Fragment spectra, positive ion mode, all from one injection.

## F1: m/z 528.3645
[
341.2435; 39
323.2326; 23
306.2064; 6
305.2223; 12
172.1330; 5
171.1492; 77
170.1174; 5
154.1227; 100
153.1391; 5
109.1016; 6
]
By mass alone: 171.1492 C9H19N2O+, 154.1227 C9H16NO+, 109.1016 C8H13+. Retention time: 398 s.

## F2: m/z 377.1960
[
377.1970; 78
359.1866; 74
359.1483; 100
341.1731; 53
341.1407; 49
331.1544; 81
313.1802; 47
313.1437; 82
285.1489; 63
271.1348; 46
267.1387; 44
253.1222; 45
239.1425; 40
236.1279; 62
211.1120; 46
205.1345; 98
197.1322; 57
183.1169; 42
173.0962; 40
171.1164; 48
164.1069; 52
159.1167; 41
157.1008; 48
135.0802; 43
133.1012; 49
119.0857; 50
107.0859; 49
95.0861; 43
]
Ion C21H29O6+, likely [M+H]+ of C21H28O6; structure open. Retention time: 381 s.
Peak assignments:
  377.1970: precursor
  359.1866: C21H27O5+ loss of H2O
  331.1544: C19H23O5+ loss of C2H6O
  313.1802: C20H25O3+ loss of CH2O2 + H2O
  313.1437: C19H21O4+ loss of C2H8O2
  285.1489: C18H21O3+ loss of C3H8O3
  267.1387: C18H19O2+ loss of C3H10O4
  211.1120: C15H15O+ loss of C6H14O5
  197.1322: C15H17+ loss of C6H12O6
  183.1169: C14H15+ loss of C7H14O6
  173.0962: C12H13O+
  171.1164: C13H15+
  159.1167: C12H15+
  157.1008: C12H13+
  135.0802: C9H11O+
  133.1012: C10H13+
  119.0857: C9H11+
  107.0859: C8H11+
  95.0861: C7H11+
Chance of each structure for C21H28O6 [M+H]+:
  18-Oxocortisol, CC12CCC(=O)C=C1CCC1C2C(O)CC2(C=O)C1CCC2(O)C(=O)CO: 0.20
  none of these: 0.80

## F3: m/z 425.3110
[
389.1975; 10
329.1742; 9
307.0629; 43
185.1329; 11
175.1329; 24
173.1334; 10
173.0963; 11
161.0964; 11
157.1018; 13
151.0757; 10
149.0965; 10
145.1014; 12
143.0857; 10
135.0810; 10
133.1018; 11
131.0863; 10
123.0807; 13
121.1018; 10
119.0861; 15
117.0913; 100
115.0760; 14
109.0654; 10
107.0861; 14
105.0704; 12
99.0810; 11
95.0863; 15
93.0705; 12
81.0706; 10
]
Likely PPG (7), CC(O)COC(C)COC(C)COC(C)COC(C)COC(C)COC(C)CO (C21H44O8, [M+H]+). Retention time: 415 s.
Peak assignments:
  185.1329: C14H17+
  175.1329: C9H19O3+
  173.1334: C13H17+
  173.0963: C12H13O+
  161.0964: C11H13O+
  157.1018: C12H13+
  151.0757: C9H11O2+
  149.0965: C10H13O+
  145.1014: C11H13+
  143.0857: C11H11+
  135.0810: C9H11O+
  133.1018: C10H13+
  131.0863: C10H11+
  123.0807: C8H11O+
  121.1018: C9H13+
  119.0861: C9H11+
  117.0913: C6H13O2+
  115.0760: C6H11O2+
  109.0654: C7H9O+
  107.0861: C8H11+
  105.0704: C8H9+
  99.0810: C6H11O+
  95.0863: C7H11+
  93.0705: C7H9+
  81.0706: C6H9+
Chance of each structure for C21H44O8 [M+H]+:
  PPG (7), CC(O)COC(C)COC(C)COC(C)COC(C)COC(C)COC(C)CO: 0.83
  none of these: 0.17

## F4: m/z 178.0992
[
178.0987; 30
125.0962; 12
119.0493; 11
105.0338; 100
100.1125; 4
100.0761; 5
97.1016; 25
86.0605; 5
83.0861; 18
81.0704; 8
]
[M+H]+ of C8H16ClNO; best candidate, uncertain: 8-chlorooctanamide, NC(=O)CCCCCCCCl. Retention time: 405 s.
Peak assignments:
  178.0987: precursor
  100.1125: C6H14N+ loss of C2H3ClO
  100.0761: C5H10NO+ loss of C3H7Cl
  97.1016: C7H13+ loss of CH4ClNO
  86.0605: C4H8NO+ loss of C4H9Cl
  83.0861: C6H11+ loss of C2H6ClNO
  81.0704: C6H9+ loss of C2H8ClNO
Chance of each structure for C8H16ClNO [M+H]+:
  8-chlorooctanamide, NC(=O)CCCCCCCCl: 0.57
  none of these: 0.43

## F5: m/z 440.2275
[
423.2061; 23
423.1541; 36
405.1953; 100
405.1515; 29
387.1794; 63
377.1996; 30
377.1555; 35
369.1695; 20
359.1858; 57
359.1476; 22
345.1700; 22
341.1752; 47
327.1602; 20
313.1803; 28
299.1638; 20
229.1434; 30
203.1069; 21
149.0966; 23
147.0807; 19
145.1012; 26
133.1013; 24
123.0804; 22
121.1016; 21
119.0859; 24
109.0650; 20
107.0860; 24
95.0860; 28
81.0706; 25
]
Ion C22H34NO8+, likely [M+NH4]+ of C22H30O8; structure open. Retention time: 413 s.
Peak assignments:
  369.1695: C22H25O5+ loss of H9NO3
  359.1858: C21H27O5+ loss of CH7NO3
  345.1700: C20H25O5+ loss of C2H9NO3
  341.1752: C21H25O4+ loss of CH9NO4
  327.1602: C20H23O4+ loss of C2H11NO4
  313.1803: C20H25O3+ loss of C2H9NO5
  299.1638: C19H23O3+ loss of C3H11NO5
  229.1434: C12H21O4+
  203.1069: C13H15O2+
  149.0966: C10H13O+
  147.0807: C10H11O+
  145.1012: C11H13+
  133.1013: C10H13+
  123.0804: C8H11O+
  121.1016: C9H13+
  119.0859: C9H11+
  109.0650: C7H9O+
  107.0860: C8H11+
  95.0860: C7H11+
  81.0706: C6H9+

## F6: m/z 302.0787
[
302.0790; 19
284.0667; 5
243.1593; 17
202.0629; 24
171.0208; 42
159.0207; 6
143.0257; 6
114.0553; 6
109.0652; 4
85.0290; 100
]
Best ion formula, uncertain: C13H17ClNO5+. Retention time: 410 s.
Peak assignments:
  302.0790: precursor
  202.0629: C9H13ClNO2+ loss of C4H4O3
  171.0208: C8H8ClO2+ loss of C5H9NO3
  159.0207: C7H8ClO2+ loss of C6H9NO3
  143.0257: C7H8ClO+ loss of C6H9NO4
  114.0553: C5H8NO2+ loss of C8H9ClO3
  109.0652: C7H9O+ loss of C6H8ClNO4
  85.0290: C4H5O2+

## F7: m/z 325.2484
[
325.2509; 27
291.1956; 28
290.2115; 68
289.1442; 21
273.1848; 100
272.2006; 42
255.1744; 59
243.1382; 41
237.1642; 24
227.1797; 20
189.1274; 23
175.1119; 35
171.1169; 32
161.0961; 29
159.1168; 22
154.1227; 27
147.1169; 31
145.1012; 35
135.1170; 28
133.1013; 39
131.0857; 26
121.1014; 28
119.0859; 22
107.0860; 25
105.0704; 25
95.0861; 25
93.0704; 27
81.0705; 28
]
Best ion formula, uncertain: C18H33N2O3+. This spectrum alone may not be enough to confirm it. Retention time: 414 s.
Peak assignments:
  325.2509: precursor
  290.2115: C18H28NO2+ loss of H2O + NH3
  272.2006: C18H26NO+ loss of 2 H2O + NH3
  227.1797: C17H23+ loss of CH10N2O3
  175.1119: C12H15O+ loss of C6H18N2O2
  171.1169: C13H15+ loss of C5H18N2O3
  161.0961: C11H13O+ loss of C7H20N2O2
  159.1168: C12H15+ loss of C6H18N2O3
  154.1227: C9H16NO+ loss of C9H17NO2
  147.1169: C11H15+ loss of C7H18N2O3
  145.1012: C11H13+ loss of C7H20N2O3
  135.1170: C10H15+ loss of C8H18N2O3
  133.1013: C10H13+ loss of C8H20N2O3
  131.0857: C10H11+ loss of C8H22N2O3
  121.1014: C9H13+
  119.0859: C9H11+
  107.0860: C8H11+
  105.0704: C8H9+
  95.0861: C7H11+
  93.0704: C7H9+
  81.0705: C6H9+

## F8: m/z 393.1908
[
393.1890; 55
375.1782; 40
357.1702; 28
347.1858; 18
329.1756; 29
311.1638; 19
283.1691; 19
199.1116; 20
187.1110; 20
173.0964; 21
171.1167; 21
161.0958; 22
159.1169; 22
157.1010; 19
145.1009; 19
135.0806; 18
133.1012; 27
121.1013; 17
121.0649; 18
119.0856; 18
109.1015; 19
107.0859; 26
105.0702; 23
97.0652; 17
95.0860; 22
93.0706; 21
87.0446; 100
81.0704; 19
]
Mass differences fit 2 H2O to 357.1702, CH2O2 to 347.1858, CH2O2 + H2O to 329.1756. By mass alone: 171.1167 C13H15+, 159.1169 C12H15+, 157.1010 C12H13+, 145.1009 C11H13+, 135.0806 C9H11O+, 133.1012 C10H13+, 121.1013 C9H13+, 121.0649 C8H9O+, 119.0856 C9H11+, 109.1015 C8H13+, 107.0859 C8H11+, 105.0702 C8H9+, 97.0652 C6H9O+, 95.0860 C7H11+, 93.0706 C7H9+, 87.0446 C4H7O2+, 81.0704 C6H9+. Retention time: 423 s.

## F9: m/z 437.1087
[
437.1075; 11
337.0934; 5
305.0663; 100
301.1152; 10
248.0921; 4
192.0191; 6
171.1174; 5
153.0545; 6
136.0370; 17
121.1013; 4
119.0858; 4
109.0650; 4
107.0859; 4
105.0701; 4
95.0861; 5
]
Mass differences fit C5H8O4 to 305.0663. By mass alone: 171.1174 C13H15+, 153.0545 C8H9O3+, 95.0861 C7H11+. Tentative formulas, best first: C21H17N4O7+ (94% of fragment height). Retention time: 411 s.

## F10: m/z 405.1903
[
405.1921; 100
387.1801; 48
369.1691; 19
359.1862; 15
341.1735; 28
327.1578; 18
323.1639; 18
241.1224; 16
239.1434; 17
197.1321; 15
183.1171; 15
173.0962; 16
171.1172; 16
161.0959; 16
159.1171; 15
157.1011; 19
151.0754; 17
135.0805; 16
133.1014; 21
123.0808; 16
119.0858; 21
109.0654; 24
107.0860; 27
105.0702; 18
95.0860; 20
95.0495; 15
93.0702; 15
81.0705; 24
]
Ion C22H29O7+, likely [M+H]+ of C22H28O7; structure open. Retention time: 404 s.
Peak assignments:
  405.1921: precursor
  387.1801: C22H27O6+ loss of H2O
  369.1691: C22H25O5+ loss of 2 H2O
  359.1862: C21H27O5+ loss of CH2O2
  323.1639: C21H23O3+ loss of CH6O4
  241.1224: C16H17O2+ loss of C6H12O5
  239.1434: C17H19O+ loss of C5H10O6
  197.1321: C15H17+
  183.1171: C14H15+
  173.0962: C12H13O+
  171.1172: C13H15+
  161.0959: C11H13O+
  159.1171: C12H15+
  157.1011: C12H13+
  151.0754: C9H11O2+
  135.0805: C9H11O+
  133.1014: C10H13+
  123.0808: C8H11O+
  119.0858: C9H11+
  109.0654: C7H9O+
  107.0860: C8H11+
  105.0702: C8H9+
  95.0860: C7H11+
  95.0495: C6H7O+
  93.0702: C7H9+
  81.0705: C6H9+

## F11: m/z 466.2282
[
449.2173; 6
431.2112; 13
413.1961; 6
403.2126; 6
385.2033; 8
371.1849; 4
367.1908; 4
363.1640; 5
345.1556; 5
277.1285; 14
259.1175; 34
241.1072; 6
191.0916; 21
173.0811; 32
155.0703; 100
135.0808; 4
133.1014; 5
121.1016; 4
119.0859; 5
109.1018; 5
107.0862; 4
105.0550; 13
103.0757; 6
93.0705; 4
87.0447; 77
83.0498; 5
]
Likely CC(O)CC(=O)OC(C)CC(=O)OC(C)CC(=O)OC(C)CC(=O)OC(C)CC(=O)O (C20H32O11, [M+NH4]+). Likely class: Carboxylic acids and derivatives. Retention time: 425 s.
Peak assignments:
  345.1556: C16H25O8+ loss of C4H11NO3
  277.1285: C12H21O7+ loss of C8H15NO4
  259.1175: C12H19O6+
  241.1072: C12H17O5+
  191.0916: C8H15O5+
  173.0811: C8H13O4+
  155.0703: C8H11O3+
  135.0808: C9H11O+
  133.1014: C10H13+
  121.1016: C9H13+
  119.0859: C9H11+
  109.1018: C8H13+
  107.0862: C8H11+
  105.0550: C4H9O3+
  103.0757: C5H11O2+
  93.0705: C7H9+
  87.0447: C4H7O2+
  83.0498: C5H7O+
Chance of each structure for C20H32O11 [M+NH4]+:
  CC(O)CC(=O)OC(C)CC(=O)OC(C)CC(=O)OC(C)CC(=O)OC(C)CC(=O)O: 0.71
  none of these: 0.29

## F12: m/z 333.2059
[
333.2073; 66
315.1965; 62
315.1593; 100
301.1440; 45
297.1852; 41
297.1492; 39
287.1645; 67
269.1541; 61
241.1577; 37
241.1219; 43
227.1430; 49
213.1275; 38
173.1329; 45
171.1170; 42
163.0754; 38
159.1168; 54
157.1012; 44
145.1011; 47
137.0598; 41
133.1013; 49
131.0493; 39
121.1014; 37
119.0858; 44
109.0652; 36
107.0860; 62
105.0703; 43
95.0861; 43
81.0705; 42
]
Ion C20H29O4+, likely [M+H]+ of C20H28O4; structure open. Retention time: 419 s.
Peak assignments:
  333.2073: precursor
  315.1965: C20H27O3+ loss of H2O
  297.1852: C20H25O2+ loss of 2 H2O
  287.1645: C18H23O3+ loss of C2H6O
  269.1541: C18H21O2+ loss of C2H8O2
  227.1430: C16H19O+ loss of C4H10O3
  213.1275: C15H17O+ loss of C5H12O3
  173.1329: C13H17+ loss of C7H12O4
  171.1170: C13H15+ loss of C7H14O4
  163.0754: C10H11O2+ loss of C10H18O2
  159.1168: C12H15+ loss of C8H14O4
  157.1012: C12H13+ loss of C8H16O4
  145.1011: C11H13+ loss of C9H16O4
  137.0598: C8H9O2+ loss of C12H20O2
  133.1013: C10H13+
  131.0493: C9H7O+
  121.1014: C9H13+
  119.0858: C9H11+
  109.0652: C7H9O+
  107.0860: C8H11+
  105.0703: C8H9+
  95.0861: C7H11+
  81.0705: C6H9+

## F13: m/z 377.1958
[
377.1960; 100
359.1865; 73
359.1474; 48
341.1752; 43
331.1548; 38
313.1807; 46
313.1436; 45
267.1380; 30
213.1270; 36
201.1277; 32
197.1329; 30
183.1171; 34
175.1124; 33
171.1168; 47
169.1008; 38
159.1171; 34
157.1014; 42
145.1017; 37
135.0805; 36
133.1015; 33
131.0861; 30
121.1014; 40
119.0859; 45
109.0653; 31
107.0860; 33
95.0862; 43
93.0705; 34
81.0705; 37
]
Ion C21H29O6+, likely [M+H]+ of C21H28O6; structure open. Retention time: 414 s.
Peak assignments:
  377.1960: precursor
  359.1865: C21H27O5+ loss of H2O
  341.1752: C21H25O4+ loss of 2 H2O
  331.1548: C19H23O5+ loss of C2H6O
  313.1807: C20H25O3+ loss of CH2O2 + H2O
  313.1436: C19H21O4+ loss of C2H8O2
  267.1380: C18H19O2+ loss of C3H10O4
  213.1270: C15H17O+ loss of C6H12O5
  201.1277: C14H17O+ loss of C7H12O5
  197.1329: C15H17+ loss of C6H12O6
  183.1171: C14H15+ loss of C7H14O6
  175.1124: C12H15O+
  171.1168: C13H15+
  169.1008: C13H13+
  159.1171: C12H15+
  157.1014: C12H13+
  145.1017: C11H13+
  135.0805: C9H11O+
  133.1015: C10H13+
  131.0861: C10H11+
  121.1014: C9H13+
  119.0859: C9H11+
  109.0653: C7H9O+
  107.0860: C8H11+
  95.0862: C7H11+
  93.0705: C7H9+
  81.0705: C6H9+

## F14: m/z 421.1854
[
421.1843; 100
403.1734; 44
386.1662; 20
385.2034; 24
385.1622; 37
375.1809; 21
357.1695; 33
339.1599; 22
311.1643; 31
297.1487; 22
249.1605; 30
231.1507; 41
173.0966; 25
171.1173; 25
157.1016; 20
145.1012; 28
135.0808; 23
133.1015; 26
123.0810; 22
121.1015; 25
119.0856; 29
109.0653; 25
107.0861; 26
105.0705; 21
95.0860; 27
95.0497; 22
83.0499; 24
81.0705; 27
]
Best ion formula, uncertain: C22H29O8+. Retention time: 396 s.
Peak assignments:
  421.1843: precursor
  375.1809: C21H27O6+ loss of CH2O2
  357.1695: C21H25O5+ loss of CH2O2 + H2O
  339.1599: C21H23O4+ loss of CH6O4
  311.1643: C20H23O3+ loss of C2H6O5
  297.1487: C19H21O3+ loss of C3H8O5
  173.0966: C12H13O+
  171.1173: C13H15+
  157.1016: C12H13+
  145.1012: C11H13+
  135.0808: C9H11O+
  133.1015: C10H13+
  123.0810: C8H11O+
  121.1015: C9H13+
  119.0856: C9H11+
  109.0653: C7H9O+
  107.0861: C8H11+
  105.0705: C8H9+
  95.0860: C7H11+
  95.0497: C6H7O+
  83.0499: C5H7O+
  81.0705: C6H9+

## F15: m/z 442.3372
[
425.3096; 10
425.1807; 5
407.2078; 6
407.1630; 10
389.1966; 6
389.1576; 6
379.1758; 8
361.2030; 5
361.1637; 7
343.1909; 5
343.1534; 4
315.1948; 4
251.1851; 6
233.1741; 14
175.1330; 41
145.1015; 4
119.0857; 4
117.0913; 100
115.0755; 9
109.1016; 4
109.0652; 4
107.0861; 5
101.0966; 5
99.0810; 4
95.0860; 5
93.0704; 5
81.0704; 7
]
[M+NH4]+ of C21H44O8; best candidate, uncertain: PPG (7), CC(O)COC(C)COC(C)COC(C)COC(C)COC(C)COC(C)CO. Retention time: 409 s.
Peak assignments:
  251.1851: C12H27O5+ loss of C9H21NO3
  175.1330: C9H19O3+
  145.1015: C11H13+
  119.0857: C9H11+
  117.0913: C6H13O2+
  115.0755: C6H11O2+
  109.1016: C8H13+
  109.0652: C7H9O+
  107.0861: C8H11+
  101.0966: C6H13O+
  99.0810: C6H11O+
  95.0860: C7H11+
  93.0704: C7H9+
  81.0704: C6H9+
Chance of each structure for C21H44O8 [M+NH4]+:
  PPG (7), CC(O)COC(C)COC(C)COC(C)COC(C)COC(C)COC(C)CO: 0.70
  CC(O)COCC(C)OCC(C)OCC(C)OCC(C)OCC(C)OCC(C)O: 0.04
  none of these: 0.26

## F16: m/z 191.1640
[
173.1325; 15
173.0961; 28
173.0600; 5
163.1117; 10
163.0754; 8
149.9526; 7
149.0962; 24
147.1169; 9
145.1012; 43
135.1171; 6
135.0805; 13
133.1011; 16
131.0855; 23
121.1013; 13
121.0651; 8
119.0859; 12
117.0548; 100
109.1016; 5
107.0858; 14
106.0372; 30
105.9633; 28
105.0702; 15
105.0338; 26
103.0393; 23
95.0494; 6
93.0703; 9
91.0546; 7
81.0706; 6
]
Best ion formula, uncertain: C10H23O3+. This spectrum alone may not be enough to confirm it. Much of the strong signal is not assigned to this ion. Retention time: 408 s.

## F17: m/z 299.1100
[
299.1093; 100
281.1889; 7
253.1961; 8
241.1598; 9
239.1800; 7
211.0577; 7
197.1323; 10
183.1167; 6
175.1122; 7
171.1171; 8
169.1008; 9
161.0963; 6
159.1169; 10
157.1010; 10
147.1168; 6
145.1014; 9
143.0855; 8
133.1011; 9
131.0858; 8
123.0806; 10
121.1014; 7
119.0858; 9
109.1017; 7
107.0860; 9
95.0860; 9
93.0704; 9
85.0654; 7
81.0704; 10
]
Ion formula C12H20NaO7+; adduct and structure open. A better scan would help confirm this. Retention time: 402 s.
Peak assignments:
  299.1093: precursor
  211.0577: C8H12NaO5+ loss of C4H8O2
  161.0963: C11H13O+ loss of CH7NaO6
  157.1010: C12H13+ loss of H7NaO7
  147.1168: C11H15+ loss of CH5NaO7
  145.1014: C11H13+ loss of CH7NaO7
  143.0855: C11H11+ loss of CH9NaO7
  133.1011: C10H13+ loss of C2H7NaO7
  131.0858: C10H11+ loss of C2H9NaO7
  123.0806: C8H11O+ loss of C4H9NaO6
  121.1014: C9H13+ loss of C3H7NaO7
  119.0858: C9H11+ loss of C3H9NaO7
  109.1017: C8H13+ loss of C4H7NaO7
  107.0860: C8H11+ loss of C4H9NaO7
  95.0860: C7H11+
  93.0704: C7H9+
  85.0654: C5H9O+
  81.0704: C6H9+

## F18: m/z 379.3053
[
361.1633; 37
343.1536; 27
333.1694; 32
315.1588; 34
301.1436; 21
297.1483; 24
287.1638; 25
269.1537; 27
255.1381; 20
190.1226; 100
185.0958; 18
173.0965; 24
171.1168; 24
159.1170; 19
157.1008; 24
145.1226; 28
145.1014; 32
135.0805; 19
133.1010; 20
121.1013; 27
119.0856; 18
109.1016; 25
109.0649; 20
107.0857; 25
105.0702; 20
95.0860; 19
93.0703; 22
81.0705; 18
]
Best ion formula, uncertain: C20H43O6+. This spectrum alone may not be enough to confirm it. Retention time: 426 s.

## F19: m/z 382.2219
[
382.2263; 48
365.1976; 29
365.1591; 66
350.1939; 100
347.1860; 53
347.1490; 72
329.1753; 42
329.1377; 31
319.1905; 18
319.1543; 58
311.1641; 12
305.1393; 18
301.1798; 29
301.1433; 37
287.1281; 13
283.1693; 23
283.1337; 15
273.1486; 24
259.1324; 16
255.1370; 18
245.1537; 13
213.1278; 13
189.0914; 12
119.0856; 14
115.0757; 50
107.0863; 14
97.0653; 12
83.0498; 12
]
Mass differences fit NH3 to 365.1976, H2O + NH3 to 347.1860. By mass alone: 119.0856 C9H11+, 115.0757 C6H11O2+, 107.0863 C8H11+, 97.0653 C6H9O+, 83.0498 C5H7O+. Retention time: 394 s.

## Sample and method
Source given for the study: environmental samples
MS platform: Q Exactive
Study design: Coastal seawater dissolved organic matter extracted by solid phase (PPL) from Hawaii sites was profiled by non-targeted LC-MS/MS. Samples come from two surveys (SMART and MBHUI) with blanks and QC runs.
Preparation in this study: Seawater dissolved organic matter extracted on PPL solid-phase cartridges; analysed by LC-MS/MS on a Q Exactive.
Sample: material: seawater dissolved organic matter (PPL extract); extract: PPL solid phase extraction; setting: coastal survey (MBHUI)
Project: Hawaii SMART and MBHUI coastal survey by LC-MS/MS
